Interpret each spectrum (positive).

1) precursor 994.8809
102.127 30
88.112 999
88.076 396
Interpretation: By mass alone: 88.112 C5H14N+, 88.076 C4H10NO+. CE 27.5.

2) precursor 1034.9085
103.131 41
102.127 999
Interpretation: Best ion formula, uncertain: C67H120NO6+. Confidence 0.59. CE 27.5.
Peak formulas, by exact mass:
- m/z 102.127 C6H16N+

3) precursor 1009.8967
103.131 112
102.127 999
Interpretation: Best ion formula, uncertain: C65H118NO6+. What was isolated is the M+1 isotope of that ion. Confidence 0.70. CE 27.5.

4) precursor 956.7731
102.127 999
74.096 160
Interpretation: By mass alone: 102.127 C6H16N+, 74.096 C4H12N+. CE 27.5.

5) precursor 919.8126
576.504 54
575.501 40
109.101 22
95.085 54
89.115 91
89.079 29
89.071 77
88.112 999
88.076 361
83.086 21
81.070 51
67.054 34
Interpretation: By mass alone: 95.085 C7H11+, 89.071 C3H9N2O+, 88.112 C5H14N+, 88.076 C4H10NO+, 81.070 C6H9+. CE 27.5.

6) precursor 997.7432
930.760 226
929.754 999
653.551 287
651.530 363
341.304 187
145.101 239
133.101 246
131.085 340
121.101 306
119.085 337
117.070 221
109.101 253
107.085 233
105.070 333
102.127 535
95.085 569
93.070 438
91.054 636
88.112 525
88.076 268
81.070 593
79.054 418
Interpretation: By mass alone: 145.101 C11H13+, 133.101 C10H13+, 131.085 C10H11+, 121.101 C9H13+, 119.085 C9H11+, 117.070 C9H9+, 109.101 C8H13+, 107.085 C8H11+, 105.070 C8H9+, 102.127 C6H16N+, 95.085 C7H11+, 93.070 C7H9+, 91.054 C7H7+, 88.112 C5H14N+, 88.076 C4H10NO+, 81.070 C6H9+, 79.054 C6H7+. Commonly read as 91.054 (benzyl or tropylium), though other structures fit. CE 27.5.

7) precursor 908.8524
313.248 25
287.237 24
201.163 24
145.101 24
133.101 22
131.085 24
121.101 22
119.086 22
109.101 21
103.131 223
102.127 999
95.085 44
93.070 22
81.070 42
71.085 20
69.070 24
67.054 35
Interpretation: Best ion formula, uncertain: C57H112NO6+. What was isolated is the M+2 isotope of that ion. Confidence 0.67. CE 27.5.

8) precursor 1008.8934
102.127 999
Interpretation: Best ion formula, uncertain: C65H118NO6+. Confidence 0.72. CE 27.5.

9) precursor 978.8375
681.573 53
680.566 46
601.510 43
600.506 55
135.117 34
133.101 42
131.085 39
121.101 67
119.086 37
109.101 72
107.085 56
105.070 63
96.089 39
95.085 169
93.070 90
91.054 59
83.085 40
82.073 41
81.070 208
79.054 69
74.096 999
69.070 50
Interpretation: Best ion formula, uncertain: C63H110NO6+. Likely class: Glycerolipids. What was isolated is the M+2 isotope of that ion. Confidence 0.87. CE 27.5.

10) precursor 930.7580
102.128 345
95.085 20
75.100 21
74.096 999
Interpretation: By mass alone: 102.128 C6H16N+, 74.096 C4H12N+. CE 27.5.

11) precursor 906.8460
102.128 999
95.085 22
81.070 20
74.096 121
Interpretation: Best ion formula, uncertain: C57H112NO6+. Confidence 0.84. CE 27.5.

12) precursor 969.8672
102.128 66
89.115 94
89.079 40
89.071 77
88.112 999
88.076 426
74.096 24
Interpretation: By mass alone: 102.128 C6H16N+, 89.071 C3H9N2O+, 88.112 C5H14N+, 88.076 C4H10NO+. CE 27.5.

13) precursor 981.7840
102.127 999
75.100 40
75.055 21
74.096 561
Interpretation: Ion formula C63H106NaO6+; adduct and structure open. This ion alone may not settle the call. Some main peaks are unassigned, so the spectrum may be mixed. CE 27.5.

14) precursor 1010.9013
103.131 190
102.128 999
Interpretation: Best ion formula, uncertain: C65H118NO6+. What was isolated is the M+2 isotope of that ion. Confidence 0.66. CE 27.5.

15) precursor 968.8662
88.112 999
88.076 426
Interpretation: By mass alone: 88.112 C5H14N+, 88.076 C4H10NO+. CE 27.5.

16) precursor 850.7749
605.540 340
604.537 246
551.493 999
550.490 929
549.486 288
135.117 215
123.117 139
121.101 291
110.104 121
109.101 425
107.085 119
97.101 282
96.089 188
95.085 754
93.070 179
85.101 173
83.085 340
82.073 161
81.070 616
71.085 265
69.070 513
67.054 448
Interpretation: Ion formula C53H102NO6+; adduct and structure open. Likely class: Glycerolipids. What was isolated is the M+2 isotope of that ion. Confidence 0.96. CE 27.5.

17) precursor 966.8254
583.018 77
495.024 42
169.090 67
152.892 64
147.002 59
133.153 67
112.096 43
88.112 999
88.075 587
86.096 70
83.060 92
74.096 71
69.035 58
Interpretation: By mass alone: 88.112 C5H14N+, 88.075 C4H10NO+, 86.096 C5H12N+, 83.060 C4H7N2+, 74.096 C4H12N+. CE 27.5.

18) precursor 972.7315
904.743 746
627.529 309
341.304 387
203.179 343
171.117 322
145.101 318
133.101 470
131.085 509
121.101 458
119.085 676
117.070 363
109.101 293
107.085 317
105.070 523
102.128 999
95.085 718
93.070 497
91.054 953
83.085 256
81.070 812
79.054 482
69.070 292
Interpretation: By mass alone: 171.117 C13H15+, 145.101 C11H13+, 133.101 C10H13+, 131.085 C10H11+, 121.101 C9H13+, 119.085 C9H11+, 117.070 C9H9+, 109.101 C8H13+, 107.085 C8H11+, 105.070 C8H9+, 102.128 C6H16N+, 95.085 C7H11+, 93.070 C7H9+, 91.054 C7H7+, 83.085 C6H11+, 81.070 C6H9+, 79.054 C6H7+, 69.070 C5H9+. Commonly read as 91.054 (benzyl or tropylium), though other structures fit. CE 27.5.

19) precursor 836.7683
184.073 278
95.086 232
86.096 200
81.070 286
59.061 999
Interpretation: By mass alone: 95.086 C7H11+, 86.096 C5H12N+, 81.070 C6H9+, 59.061 C2H7N2+. CE 27.5.

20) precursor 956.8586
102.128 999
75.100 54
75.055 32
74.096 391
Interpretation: By mass alone: 102.128 C6H16N+, 74.096 C4H12N+. CE 27.5.

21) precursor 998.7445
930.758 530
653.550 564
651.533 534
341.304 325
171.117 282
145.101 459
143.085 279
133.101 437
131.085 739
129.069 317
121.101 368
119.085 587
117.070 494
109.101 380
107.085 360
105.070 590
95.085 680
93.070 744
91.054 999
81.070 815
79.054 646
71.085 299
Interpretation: By mass alone: 171.117 C13H15+, 145.101 C11H13+, 143.085 C11H11+, 133.101 C10H13+, 131.085 C10H11+, 129.069 C10H9+, 121.101 C9H13+, 119.085 C9H11+, 117.070 C9H9+, 109.101 C8H13+, 107.085 C8H11+, 105.070 C8H9+, 95.085 C7H11+, 93.070 C7H9+, 91.054 C7H7+, 81.070 C6H9+, 79.054 C6H7+, 71.085 C5H11+. Commonly read as 91.054 (benzyl or tropylium), though other structures fit. CE 27.5.

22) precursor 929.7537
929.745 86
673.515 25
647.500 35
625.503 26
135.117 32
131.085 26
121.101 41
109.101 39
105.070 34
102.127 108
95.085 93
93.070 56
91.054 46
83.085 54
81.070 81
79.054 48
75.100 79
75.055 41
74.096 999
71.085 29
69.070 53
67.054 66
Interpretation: Best ion formula, uncertain: C59H102NaO6+. Some main peaks are unassigned, so the spectrum may be mixed. CE 27.5.
